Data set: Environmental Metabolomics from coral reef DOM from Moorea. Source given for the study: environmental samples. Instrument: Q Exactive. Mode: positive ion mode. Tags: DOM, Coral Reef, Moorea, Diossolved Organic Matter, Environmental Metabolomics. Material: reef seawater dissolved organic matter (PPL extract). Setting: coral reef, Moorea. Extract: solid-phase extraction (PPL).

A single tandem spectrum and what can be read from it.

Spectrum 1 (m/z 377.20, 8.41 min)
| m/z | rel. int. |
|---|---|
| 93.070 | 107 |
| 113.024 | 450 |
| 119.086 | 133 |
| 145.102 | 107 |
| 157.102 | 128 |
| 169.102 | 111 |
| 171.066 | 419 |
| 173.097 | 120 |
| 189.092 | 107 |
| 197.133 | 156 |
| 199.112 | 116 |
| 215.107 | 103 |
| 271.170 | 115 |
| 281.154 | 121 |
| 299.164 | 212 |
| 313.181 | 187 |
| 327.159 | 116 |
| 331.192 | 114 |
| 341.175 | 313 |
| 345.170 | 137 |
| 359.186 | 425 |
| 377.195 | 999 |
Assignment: Low-mass fragments fit 169.102 C13H13+, 157.102 C12H13+, 145.102 C11H13+, 119.086 C9H11+, 113.024 C5H5O3+, 93.070 C7H9+.
